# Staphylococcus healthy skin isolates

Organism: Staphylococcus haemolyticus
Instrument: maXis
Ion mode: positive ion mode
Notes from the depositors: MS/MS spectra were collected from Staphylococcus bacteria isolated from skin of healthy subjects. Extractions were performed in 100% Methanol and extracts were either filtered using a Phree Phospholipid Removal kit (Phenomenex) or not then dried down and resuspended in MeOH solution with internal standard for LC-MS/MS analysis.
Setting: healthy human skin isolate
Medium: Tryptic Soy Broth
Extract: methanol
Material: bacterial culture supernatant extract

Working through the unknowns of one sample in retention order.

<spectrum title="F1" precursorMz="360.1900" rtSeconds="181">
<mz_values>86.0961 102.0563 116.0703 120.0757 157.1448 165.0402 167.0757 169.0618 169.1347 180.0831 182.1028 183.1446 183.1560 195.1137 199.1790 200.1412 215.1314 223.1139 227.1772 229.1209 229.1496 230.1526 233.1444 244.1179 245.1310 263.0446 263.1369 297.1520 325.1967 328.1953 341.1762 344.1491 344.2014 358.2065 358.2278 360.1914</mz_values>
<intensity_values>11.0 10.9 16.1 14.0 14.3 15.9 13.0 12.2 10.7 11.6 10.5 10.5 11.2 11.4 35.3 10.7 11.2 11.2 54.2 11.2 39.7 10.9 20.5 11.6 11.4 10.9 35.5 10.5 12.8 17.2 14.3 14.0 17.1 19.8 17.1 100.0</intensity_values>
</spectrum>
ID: Small ions: 116.0703 C5H10NO2+, 102.0563 C4H8NO2+, 86.0961 C5H12N+. Often a marker: 86.0961 (leucine or isoleucine immonium); isomers are possible.

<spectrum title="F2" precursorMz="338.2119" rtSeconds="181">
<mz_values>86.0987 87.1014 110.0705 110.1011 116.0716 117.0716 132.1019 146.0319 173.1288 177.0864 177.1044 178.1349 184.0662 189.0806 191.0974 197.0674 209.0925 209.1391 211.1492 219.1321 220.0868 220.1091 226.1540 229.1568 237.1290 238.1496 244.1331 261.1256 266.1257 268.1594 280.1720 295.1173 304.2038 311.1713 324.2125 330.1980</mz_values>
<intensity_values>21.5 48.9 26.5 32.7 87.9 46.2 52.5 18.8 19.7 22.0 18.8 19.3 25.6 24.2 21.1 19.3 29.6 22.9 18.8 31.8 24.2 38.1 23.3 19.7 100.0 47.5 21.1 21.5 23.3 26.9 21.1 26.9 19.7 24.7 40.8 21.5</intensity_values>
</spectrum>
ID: Best ion formula, uncertain: C22H28NO2+. Some main peaks are unassigned, so the spectrum may be mixed.

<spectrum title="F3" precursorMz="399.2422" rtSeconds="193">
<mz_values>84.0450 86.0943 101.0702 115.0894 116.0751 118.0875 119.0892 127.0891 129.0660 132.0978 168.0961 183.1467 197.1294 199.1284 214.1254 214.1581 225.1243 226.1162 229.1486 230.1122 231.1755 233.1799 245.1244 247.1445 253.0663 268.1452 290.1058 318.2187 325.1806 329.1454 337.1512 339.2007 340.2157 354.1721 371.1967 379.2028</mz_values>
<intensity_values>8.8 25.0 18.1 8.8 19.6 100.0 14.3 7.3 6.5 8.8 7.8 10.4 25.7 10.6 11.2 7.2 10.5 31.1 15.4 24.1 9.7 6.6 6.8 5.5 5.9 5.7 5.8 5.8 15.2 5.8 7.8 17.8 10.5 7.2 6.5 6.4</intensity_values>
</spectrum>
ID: Small ions: 118.0875 C5H12NO2+, 101.0702 C4H9N2O+, 84.0450 C4H6NO+.

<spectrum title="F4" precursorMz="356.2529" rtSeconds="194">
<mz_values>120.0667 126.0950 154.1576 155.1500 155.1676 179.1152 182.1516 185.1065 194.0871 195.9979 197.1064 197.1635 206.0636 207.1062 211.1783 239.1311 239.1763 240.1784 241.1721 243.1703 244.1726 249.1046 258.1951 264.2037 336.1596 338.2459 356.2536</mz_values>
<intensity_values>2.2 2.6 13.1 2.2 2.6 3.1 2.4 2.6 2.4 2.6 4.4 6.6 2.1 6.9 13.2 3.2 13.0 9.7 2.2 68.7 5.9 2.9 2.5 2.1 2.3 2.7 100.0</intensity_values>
<ion>"" "" "C10H20N+" "" "" "" "" "" "" "" "" "C11H21N2O+" "" "" "C12H23N2O+" "" "C13H23N2O2+" "" "" "C12H23N2O3+" "" "" "" "" "" "" "C18H34N3O4+ precursor"</ion>
</spectrum>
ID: Ion C18H34N3O4+, likely [M+H]+ of C18H33N3O4; structure open. Class: Carboxylic acids and derivatives. This scan alone may not settle the call. Confidence 0.75.

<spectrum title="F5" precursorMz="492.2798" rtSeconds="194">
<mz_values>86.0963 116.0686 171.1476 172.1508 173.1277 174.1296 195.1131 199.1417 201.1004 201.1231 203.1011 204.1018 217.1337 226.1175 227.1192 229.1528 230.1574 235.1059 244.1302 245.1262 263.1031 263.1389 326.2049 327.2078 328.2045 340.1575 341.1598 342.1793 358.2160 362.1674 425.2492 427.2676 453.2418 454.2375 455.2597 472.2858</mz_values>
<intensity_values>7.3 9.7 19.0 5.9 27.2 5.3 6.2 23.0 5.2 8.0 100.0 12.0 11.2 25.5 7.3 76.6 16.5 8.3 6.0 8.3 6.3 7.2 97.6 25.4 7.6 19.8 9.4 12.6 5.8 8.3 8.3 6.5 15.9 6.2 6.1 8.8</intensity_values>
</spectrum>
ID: Small ions: 116.0686 C5H10NO2+, 86.0963 C5H12N+.

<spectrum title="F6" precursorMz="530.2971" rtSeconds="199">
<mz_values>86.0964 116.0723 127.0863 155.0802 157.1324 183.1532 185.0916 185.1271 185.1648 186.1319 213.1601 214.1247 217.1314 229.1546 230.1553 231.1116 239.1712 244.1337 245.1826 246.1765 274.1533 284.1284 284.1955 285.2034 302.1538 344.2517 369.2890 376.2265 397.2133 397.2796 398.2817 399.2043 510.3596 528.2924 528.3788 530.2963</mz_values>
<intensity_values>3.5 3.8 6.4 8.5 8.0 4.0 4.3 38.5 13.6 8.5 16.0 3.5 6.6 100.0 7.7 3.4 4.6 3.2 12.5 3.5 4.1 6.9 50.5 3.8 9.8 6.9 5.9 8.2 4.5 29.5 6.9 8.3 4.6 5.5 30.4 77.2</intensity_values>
<ion>"" "" "C6H11N2O+" "C7H11N2O2+" "C8H17N2O+" "" "C8H13N2O3+" "C9H17N2O2+" "C10H21N2O+" "" "C11H21N2O2+" "" "" "C11H21N2O3+" "" "" "C8H23N4O4+" "" "" "" "" "C17H18NO3+" "" "" "" "C17H34N3O4+" "" "" "C23H29N2O4+" "" "" "" "" "" "" "C27H40N5O6+ precursor"</ion>
</spectrum>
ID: Tentatively CCC(C)C(NC(=O)C1CCCN1C(=O)C(Cc1ccccc1)NC(=O)C1CCCN1C(=O)CN)C(=O)O or a related isomer (C27H39N5O6, [M+H]+). Class: Polypeptides. Confidence 0.50.
Structure candidates for C27H39N5O6 [M+H]+, most likely first: CC(C)CC(NC(=O)C1CCCN1C(=O)C(Cc1ccccc1)NC(=O)C1CCCN1C(=O)CN)C(=O)O 0.16 | CCC(C)C(NC(=O)C1CCCN1C(=O)C(Cc1ccccc1)NC(=O)C1CCCN1C(=O)CN)C(=O)O 0.13 | something else 0.71

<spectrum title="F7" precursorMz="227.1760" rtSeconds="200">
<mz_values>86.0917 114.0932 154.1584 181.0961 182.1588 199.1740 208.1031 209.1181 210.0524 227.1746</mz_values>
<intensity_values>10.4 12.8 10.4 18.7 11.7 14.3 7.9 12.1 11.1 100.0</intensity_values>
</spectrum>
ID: Best ion formula, uncertain: C12H23N2O2+. This scan alone may not settle the call.

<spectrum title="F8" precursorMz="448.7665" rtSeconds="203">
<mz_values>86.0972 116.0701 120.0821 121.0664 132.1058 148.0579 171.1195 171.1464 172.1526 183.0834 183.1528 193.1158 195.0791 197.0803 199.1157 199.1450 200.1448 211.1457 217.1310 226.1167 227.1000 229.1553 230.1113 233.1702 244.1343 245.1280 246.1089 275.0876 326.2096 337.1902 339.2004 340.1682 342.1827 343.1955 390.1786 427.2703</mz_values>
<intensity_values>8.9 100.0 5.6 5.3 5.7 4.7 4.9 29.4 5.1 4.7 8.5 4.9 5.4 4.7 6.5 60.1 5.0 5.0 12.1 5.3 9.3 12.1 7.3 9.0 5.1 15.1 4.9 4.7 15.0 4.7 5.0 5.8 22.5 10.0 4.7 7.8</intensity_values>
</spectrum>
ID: Small ions: 116.0701 C5H10NO2+, 86.0972 C5H12N+.

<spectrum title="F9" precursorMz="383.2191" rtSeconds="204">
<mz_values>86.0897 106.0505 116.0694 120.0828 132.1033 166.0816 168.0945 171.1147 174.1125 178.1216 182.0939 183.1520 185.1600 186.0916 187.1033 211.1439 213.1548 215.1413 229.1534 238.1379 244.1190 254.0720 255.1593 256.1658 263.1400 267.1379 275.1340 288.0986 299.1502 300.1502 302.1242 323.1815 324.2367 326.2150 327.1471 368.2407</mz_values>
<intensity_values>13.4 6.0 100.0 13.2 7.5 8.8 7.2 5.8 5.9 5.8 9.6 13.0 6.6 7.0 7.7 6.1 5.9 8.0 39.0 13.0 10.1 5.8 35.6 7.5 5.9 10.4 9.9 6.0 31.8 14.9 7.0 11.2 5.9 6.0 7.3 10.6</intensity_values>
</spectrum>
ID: Small ions: 132.1033 C6H14NO2+, 116.0694 C5H10NO2+.

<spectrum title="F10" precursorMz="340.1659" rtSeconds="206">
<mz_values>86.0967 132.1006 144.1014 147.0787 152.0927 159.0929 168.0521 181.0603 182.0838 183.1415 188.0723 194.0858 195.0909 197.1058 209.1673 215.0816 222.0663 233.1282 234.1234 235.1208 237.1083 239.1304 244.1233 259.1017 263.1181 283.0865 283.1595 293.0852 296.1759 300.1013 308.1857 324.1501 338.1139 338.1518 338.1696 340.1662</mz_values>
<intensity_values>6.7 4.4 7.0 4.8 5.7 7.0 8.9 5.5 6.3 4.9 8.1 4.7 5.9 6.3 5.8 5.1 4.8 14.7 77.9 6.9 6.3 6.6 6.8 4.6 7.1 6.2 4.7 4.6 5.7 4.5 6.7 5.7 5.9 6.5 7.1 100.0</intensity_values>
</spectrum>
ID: Small ions: 86.0967 C5H12N+. Ranked ion formulas (unconfirmed): C19H22N3O3+ (score 0.18, explains 79%).

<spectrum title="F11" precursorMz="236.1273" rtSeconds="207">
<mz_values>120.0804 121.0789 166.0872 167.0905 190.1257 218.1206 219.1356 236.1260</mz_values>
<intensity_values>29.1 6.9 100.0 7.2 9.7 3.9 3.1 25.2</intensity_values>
<ion>"C8H10N+" "" "C9H12NO2+" "" "" "" "" "C13H18NO3+ precursor"</ion>
</spectrum>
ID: Best ion formula, uncertain: C13H18NO3+. Class: Carboxylic acids and derivatives. Confidence 0.81.
Structure candidates for C13H17NO3 [M+H]+, most likely first: 2-(2-methylpropanoylamino)-3-phenylpropanoic acid, CC(C)C(=O)NC(Cc1ccccc1)C(=O)O 0.29 | Phe-C4:0, CCCC(=O)NC(Cc1ccccc1)C(=O)O 0.16 | something else 0.55

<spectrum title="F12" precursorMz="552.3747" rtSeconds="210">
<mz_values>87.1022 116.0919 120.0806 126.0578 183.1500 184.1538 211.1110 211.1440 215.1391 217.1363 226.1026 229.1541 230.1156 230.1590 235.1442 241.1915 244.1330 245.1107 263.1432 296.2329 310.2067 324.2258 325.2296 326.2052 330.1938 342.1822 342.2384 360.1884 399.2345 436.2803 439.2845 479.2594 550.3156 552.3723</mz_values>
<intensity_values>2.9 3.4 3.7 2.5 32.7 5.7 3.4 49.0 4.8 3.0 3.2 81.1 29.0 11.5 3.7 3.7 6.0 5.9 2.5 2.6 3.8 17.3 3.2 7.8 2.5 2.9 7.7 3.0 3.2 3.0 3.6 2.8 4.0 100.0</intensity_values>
<ion>"" "" "C8H10N+" "" "C10H19N2O+" "" "C15H15O+" "C11H19N2O2+" "C10H19N2O3+" "" "" "C11H21N2O3+" "" "" "C13H19N2O2+" "C13H25N2O2+" "C15H18NO2+" "C10H17N2O5+" "" "" "C11H28N5O5+" "" "" "" "" "" "" "" "" "" "" "" "" "C28H50N5O6+ precursor"</ion>
</spectrum>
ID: Ion C28H50N5O6+, likely [M+H]+ of C28H49N5O6; structure open. Confidence 0.85.
Structure candidates for C28H49N5O6 [M+H]+, most likely first: CC(C)CC(N)C(=O)N1CCCC1C(=O)NC(CC(C)C)C(=O)N1CCCC1C(=O)NC(CC(C)C)C(=O)O 0.11 | CCC(C)C(N)C(=O)N1CCCC1C(=O)NC(C(=O)N1CCCC1C(=O)NC(C(=O)O)C(C)CC)C(C)CC (in silico) 0.04 | something else 0.85

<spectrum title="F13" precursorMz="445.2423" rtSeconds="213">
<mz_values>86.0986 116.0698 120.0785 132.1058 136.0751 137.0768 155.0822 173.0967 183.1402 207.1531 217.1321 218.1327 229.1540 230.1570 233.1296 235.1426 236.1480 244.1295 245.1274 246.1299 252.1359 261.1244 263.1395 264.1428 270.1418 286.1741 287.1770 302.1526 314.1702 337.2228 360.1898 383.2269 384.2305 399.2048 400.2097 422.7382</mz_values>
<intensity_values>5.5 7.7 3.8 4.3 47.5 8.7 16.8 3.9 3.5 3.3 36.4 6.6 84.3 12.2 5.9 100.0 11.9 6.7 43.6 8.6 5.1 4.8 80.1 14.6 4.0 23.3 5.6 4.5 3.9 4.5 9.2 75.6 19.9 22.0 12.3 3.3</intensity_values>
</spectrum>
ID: Neutral losses: C2H6O to 399.2048. Small ions: 116.0698 C5H10NO2+.

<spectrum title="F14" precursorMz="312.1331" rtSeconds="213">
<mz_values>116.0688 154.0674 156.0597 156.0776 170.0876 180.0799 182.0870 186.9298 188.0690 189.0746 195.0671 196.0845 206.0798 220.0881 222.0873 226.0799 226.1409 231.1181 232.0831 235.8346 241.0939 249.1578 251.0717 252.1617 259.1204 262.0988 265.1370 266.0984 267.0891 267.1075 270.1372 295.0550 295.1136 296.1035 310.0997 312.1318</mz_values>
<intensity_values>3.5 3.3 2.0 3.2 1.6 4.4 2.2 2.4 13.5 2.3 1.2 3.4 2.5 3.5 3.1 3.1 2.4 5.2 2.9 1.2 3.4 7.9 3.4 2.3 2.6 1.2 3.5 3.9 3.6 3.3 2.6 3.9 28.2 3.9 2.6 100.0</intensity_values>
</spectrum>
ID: Best ion formula, uncertain: C17H18N3O3+. This scan alone may not settle the call.

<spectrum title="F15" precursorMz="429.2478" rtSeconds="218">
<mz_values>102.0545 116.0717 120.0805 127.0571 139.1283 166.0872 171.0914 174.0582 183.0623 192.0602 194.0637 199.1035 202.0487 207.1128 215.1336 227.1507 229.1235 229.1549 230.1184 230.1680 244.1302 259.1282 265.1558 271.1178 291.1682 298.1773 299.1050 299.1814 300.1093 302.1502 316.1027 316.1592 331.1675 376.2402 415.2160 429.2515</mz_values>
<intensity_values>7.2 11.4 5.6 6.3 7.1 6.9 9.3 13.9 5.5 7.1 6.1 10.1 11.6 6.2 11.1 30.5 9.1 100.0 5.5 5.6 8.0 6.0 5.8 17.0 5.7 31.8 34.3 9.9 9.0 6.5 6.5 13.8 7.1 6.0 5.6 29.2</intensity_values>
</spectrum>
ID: Small ions: 116.0717 C5H10NO2+, 102.0545 C4H8NO2+.

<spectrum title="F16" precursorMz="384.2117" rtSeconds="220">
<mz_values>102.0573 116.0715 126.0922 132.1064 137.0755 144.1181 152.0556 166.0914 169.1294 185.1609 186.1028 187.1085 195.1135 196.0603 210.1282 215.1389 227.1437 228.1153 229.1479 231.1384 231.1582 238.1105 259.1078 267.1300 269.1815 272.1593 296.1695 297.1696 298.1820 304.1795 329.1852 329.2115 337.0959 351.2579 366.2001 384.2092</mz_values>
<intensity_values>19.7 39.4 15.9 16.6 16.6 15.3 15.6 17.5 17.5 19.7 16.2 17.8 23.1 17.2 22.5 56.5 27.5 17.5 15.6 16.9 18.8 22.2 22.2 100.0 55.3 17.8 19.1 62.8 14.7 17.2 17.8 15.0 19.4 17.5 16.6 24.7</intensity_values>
<ion>"" "C5H10NO2+" "C7H12NO+" "" "" "" "C4H10NO5+" "" "" "" "C11H12N3+" "C8H15N2O3+" "C10H15N2O2+" "C9H10NO4+" "C15H16N+" "C10H19N2O3+" "C16H19O+" "" "" "C15H19O2+" "C12H23O4+" "" "" "" "" "C12H22N3O4+" "" "C16H25O5+" "" "" "" "" "" "" "C18H28N3O5+" "C18H30N3O6+ precursor"</ion>
</spectrum>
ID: Ion C18H30N3O6+, likely [M+H]+ of C18H29N3O6; structure open. This scan alone may not settle the call. Confidence 0.89.
